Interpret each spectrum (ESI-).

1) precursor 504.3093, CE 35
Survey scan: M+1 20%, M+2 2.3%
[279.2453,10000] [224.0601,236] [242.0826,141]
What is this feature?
Tentative composition C25H47NO7P-. This ion alone may not settle the call. (p = 0.73). It comes off at 82.2 min.

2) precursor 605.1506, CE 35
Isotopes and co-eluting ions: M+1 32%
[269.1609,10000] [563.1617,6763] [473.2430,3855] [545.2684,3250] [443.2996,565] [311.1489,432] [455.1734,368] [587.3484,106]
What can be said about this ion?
Tentative composition C28H29O15-. Much of the strong signal is not assigned to this ion. It comes off at 82.2 min.

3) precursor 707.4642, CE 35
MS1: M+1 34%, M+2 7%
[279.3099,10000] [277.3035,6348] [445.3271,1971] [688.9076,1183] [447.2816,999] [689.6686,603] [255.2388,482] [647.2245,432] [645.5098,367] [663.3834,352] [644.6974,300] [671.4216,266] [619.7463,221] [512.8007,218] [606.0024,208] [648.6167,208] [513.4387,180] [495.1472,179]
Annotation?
Tentative composition C40H68O8P-. This scan alone may not settle the call. Much of the strong signal is not assigned to this ion. It comes off at 82.4 min.

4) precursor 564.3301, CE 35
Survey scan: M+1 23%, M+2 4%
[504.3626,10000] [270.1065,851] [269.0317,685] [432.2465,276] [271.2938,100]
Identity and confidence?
Tentative composition C27H51NO9P-. This scan alone may not settle the call. Much of the strong signal is not assigned to this ion. It comes off at 82.5 min.

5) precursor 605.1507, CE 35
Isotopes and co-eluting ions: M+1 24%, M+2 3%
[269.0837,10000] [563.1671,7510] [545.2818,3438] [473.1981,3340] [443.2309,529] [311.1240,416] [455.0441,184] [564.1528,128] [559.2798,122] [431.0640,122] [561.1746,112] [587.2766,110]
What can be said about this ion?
Tentative composition C28H29O15-. This scan alone may not settle the call. Much of the strong signal is not assigned to this ion. It comes off at 82.6 min.

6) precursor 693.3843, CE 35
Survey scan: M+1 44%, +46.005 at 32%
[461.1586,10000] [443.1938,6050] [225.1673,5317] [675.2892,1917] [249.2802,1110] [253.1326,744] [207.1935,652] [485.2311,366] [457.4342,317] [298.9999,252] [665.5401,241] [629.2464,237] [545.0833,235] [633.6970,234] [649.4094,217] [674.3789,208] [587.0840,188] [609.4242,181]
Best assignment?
Tentative composition C37H57O12-. This scan alone may not settle the call. Much of the strong signal is not assigned to this ion. It comes off at 82.8 min.

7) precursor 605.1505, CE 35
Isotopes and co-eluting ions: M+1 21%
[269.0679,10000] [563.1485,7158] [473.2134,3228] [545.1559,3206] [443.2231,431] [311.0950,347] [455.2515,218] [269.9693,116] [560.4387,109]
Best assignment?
Tentative composition C28H29O15-. This scan alone may not settle the call. It comes off at 83.1 min.

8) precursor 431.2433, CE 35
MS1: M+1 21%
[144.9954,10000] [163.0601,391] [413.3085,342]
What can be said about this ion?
Tentative composition C25H35O6-. This scan alone may not settle the call. Much of the strong signal is not assigned to this ion. It comes off at 83.1 min.

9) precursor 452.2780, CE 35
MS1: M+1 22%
[255.1963,10000](C15H27O3-) [196.0808,213] [214.1447,139]
Which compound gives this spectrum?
Tentatively the lipid LPE 16:0 (C21H44NO7P, [M-H]-). This scan alone may not settle the call. (p = 0.53). It comes off at 83.3 min.

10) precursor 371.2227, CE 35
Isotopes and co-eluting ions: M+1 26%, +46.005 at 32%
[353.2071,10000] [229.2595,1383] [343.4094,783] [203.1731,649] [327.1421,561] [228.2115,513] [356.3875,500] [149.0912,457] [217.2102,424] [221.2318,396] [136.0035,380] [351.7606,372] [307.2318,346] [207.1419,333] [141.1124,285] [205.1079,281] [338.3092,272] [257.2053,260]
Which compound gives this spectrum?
Tentative composition C23H31O4-. It comes off at 83.3 min.

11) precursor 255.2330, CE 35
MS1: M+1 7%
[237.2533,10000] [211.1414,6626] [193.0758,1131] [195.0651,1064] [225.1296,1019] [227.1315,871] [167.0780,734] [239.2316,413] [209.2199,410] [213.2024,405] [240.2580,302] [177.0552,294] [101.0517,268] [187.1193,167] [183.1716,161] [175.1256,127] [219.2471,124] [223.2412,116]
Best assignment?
Tentative composition C16H31O2-. Much of the strong signal is not assigned to this ion. It comes off at 83.4 min.

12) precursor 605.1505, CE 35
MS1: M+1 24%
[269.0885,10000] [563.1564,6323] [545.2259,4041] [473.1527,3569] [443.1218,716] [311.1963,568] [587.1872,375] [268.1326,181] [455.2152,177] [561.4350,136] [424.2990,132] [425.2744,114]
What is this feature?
Tentative composition C28H29O15-. This scan alone may not settle the call. Much of the strong signal is not assigned to this ion. It comes off at 83.5 min.

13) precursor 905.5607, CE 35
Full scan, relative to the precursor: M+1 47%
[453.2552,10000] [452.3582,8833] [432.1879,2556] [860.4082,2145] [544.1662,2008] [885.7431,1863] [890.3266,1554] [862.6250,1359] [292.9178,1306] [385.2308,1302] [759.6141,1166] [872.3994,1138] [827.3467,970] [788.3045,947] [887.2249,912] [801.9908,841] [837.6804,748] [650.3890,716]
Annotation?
Tentatively the lipid LPE 16:0 (C21H44NO7P, [2M-H]-). This ion alone may not settle the call. (p = 0.54). It comes off at 83.6 min.

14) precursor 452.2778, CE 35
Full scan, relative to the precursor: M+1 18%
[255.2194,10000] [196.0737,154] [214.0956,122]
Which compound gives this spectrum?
Tentatively the lipid LPE 16:0 (C21H44NO7P, [M-H]-). This scan alone may not settle the call. (p = 0.67). It comes off at 83.7 min.

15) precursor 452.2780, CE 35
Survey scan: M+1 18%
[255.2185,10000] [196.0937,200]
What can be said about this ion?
Tentative composition C21H43NO7P-. This scan alone may not settle the call. It comes off at 83.7 min.

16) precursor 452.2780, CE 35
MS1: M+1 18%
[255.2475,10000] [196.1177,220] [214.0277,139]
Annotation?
Tentative composition C21H43NO7P-. This scan alone may not settle the call. It comes off at 83.8 min.

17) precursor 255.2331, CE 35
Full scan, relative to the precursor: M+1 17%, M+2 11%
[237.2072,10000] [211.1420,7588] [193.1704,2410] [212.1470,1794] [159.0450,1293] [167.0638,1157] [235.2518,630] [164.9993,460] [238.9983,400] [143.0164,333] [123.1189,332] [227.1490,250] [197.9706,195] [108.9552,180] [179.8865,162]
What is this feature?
Tentative composition C16H31O2-. Much of the strong signal is not assigned to this ion. It comes off at 83.9 min.

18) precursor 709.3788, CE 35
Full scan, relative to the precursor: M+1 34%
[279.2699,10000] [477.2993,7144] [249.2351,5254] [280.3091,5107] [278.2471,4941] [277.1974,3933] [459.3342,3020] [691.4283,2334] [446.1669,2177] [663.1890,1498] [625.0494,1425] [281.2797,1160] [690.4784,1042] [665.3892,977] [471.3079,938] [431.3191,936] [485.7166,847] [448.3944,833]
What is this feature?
Formula candidates: C31H58N4O12P- 0.19. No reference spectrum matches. It comes off at 83.9 min.

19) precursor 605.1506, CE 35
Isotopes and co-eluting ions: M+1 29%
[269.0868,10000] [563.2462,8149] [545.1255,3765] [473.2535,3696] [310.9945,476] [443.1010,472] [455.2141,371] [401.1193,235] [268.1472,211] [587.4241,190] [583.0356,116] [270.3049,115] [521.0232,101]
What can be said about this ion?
Tentative composition C28H29O15-. This scan alone may not settle the call. It comes off at 84.0 min.

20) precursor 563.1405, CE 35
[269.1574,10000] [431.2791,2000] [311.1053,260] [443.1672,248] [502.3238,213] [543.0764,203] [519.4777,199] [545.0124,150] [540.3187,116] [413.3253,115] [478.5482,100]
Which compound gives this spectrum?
Composition C26H27O14-; not identified further. This scan alone may not settle the call. Much of the strong signal is not assigned to this ion. The spectrum may be mixed. It comes off at 84.1 min.

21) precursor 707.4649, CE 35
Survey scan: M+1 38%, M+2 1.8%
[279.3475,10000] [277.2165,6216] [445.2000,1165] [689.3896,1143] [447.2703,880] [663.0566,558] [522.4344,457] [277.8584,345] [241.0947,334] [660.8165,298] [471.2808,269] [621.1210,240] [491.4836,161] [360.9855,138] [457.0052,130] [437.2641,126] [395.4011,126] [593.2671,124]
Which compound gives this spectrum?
Tentative composition C40H68O8P-. Much of the strong signal is not assigned to this ion. It comes off at 84.3 min.

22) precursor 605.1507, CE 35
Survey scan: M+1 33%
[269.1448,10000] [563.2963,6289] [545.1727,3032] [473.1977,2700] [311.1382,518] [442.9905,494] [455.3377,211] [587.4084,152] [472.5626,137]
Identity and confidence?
Composition C28H29O15-; not identified further. This scan alone may not settle the call. Much of the strong signal is not assigned to this ion. It comes off at 84.4 min.

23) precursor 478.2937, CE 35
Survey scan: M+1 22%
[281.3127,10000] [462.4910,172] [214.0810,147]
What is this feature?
Tentative composition C23H45NO7P-. This scan alone may not settle the call. It comes off at 84.5 min.

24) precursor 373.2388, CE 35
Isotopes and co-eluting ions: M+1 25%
[355.2267,10000](C23H31O3- loss of H2O) [136.0138,2230] [149.1292,1588] [205.2301,1478] [203.1560,774] [223.2510,754] [259.2976,572] [189.0971,526] [231.2610,467] [163.1653,426] [289.3246,414] [340.2743,396] [257.3061,342] [329.2784,246] [358.3042,245] [229.1475,233] [345.2078,200] [151.0430,177]
Identity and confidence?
Tentative composition C23H33O4-. (p = 0.85). It comes off at 84.5 min.
Structure candidates for C23H34O4 [M-H]-, most likely first: Calcitroate, C=C1C(=CC=C2CCCC3(C)C2CCC3C(C)CC(=O)O)CC(O)CC1O: 23%; not listed: 77%

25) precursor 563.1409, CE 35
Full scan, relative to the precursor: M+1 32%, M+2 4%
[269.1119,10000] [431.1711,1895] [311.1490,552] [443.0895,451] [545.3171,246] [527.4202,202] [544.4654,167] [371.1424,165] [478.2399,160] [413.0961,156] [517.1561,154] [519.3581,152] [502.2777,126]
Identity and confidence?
Composition C26H27O14-; not identified further. This scan alone may not settle the call. Much of the strong signal is not assigned to this ion. It comes off at 84.5 min.

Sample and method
Listed for the study as a whole: Petroselinum crispum, blank sample
Instrument: LTQ-FT (Thermo Fisher Scientific)
Sample metadata: tissue: shoot; organism: Petroselinum crispum; cultivar: Paramount; treatment: greenhouse grown
Project: LC-MS analysis of parsley
